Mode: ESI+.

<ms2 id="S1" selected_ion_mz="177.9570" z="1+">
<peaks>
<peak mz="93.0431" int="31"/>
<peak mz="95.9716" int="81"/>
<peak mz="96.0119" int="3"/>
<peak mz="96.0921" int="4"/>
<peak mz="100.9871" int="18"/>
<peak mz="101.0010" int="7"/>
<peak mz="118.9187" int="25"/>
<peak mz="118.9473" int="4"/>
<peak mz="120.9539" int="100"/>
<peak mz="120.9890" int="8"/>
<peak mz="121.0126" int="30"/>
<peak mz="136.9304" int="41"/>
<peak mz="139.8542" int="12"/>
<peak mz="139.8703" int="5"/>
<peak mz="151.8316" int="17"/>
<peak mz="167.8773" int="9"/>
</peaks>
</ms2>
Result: Likely inorganic or metal-containing ion. Retention 5.7 min.

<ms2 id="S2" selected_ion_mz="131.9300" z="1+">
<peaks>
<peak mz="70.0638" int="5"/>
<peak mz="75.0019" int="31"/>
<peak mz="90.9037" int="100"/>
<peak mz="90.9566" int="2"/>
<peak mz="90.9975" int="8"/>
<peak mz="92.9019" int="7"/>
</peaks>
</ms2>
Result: Likely inorganic or metal-containing ion. Retention 5.6 min.

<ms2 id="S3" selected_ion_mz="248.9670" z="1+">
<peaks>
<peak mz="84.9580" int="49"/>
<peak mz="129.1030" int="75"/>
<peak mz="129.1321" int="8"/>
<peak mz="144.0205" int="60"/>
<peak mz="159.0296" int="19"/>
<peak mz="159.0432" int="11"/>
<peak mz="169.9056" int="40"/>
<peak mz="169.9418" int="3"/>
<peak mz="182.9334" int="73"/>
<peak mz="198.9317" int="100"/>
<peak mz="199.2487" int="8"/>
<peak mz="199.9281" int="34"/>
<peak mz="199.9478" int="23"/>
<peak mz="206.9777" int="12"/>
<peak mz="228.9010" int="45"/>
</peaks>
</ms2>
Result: Likely inorganic or metal-containing ion. Retention 5.6 min.

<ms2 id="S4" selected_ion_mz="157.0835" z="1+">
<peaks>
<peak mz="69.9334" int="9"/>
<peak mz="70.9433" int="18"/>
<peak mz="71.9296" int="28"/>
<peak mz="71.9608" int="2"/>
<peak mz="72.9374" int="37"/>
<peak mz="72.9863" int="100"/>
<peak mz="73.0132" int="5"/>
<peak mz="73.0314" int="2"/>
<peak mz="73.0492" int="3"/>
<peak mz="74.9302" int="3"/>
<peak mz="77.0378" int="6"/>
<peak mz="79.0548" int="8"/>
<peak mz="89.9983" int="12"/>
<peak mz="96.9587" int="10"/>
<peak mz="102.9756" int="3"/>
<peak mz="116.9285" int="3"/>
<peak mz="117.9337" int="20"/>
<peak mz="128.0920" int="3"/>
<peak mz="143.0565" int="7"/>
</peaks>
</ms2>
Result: Likely inorganic or metal-containing ion. This scan alone may not settle the call. Retention 5.6 min.

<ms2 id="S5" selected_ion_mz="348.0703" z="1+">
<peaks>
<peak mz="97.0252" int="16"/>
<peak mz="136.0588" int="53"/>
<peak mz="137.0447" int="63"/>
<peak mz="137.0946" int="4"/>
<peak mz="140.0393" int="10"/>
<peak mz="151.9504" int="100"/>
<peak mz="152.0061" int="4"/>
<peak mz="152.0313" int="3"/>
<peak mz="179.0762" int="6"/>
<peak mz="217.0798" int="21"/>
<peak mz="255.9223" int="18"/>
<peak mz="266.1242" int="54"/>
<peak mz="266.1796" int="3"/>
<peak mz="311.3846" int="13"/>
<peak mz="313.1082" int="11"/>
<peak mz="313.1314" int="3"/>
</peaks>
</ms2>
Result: Tentatively adenosine 5'-monophosphate, Nc1ncnc2c1ncn2C1OC(COP(=O)(O)O)C(O)C1O or a related isomer (C10H14N5O7P, [M+H]+). Retention 5.7 min.

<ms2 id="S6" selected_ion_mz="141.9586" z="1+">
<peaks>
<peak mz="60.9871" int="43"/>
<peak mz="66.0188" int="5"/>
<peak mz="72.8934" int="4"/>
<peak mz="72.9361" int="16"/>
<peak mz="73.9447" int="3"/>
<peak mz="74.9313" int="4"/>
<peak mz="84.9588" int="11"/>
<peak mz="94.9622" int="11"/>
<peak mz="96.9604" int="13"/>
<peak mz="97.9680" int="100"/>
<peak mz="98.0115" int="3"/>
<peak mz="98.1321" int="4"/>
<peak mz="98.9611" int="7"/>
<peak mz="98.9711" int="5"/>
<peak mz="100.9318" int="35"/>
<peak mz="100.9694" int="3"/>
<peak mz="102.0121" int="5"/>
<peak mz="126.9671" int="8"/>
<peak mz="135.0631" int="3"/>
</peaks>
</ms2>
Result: Likely inorganic or metal-containing ion. Retention 5.6 min.

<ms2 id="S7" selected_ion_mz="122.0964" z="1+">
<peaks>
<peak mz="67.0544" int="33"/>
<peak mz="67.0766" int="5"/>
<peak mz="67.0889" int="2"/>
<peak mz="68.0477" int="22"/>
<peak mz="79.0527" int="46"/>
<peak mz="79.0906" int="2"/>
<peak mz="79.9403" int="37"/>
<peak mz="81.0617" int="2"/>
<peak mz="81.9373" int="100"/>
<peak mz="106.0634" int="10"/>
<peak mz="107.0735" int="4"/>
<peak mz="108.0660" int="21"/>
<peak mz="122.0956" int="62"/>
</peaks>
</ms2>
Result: Composition C8H12N+; not identified further. Some main peaks are unassigned, so the spectrum may be mixed. Retention 5.5 min.

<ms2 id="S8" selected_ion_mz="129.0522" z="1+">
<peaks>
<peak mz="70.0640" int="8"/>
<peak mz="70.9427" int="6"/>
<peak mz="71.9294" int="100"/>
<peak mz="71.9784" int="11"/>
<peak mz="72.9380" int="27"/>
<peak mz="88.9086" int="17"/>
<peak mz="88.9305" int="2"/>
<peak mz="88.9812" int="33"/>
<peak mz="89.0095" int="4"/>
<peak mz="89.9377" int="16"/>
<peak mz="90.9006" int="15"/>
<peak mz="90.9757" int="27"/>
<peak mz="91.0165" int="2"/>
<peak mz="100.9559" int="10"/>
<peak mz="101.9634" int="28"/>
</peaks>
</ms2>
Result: Likely inorganic or metal-containing ion. This scan alone may not settle the call. Retention 5.6 min.

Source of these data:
Source: Homo sapiens
MS platform: 6540 Q-TOF LC/MS
Study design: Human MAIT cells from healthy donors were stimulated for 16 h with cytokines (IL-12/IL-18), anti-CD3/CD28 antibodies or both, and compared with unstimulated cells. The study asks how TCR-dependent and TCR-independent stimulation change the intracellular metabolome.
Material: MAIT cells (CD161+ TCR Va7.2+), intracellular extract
Treatment: IL-12/IL-18 cytokines
Time: 16 h
Title: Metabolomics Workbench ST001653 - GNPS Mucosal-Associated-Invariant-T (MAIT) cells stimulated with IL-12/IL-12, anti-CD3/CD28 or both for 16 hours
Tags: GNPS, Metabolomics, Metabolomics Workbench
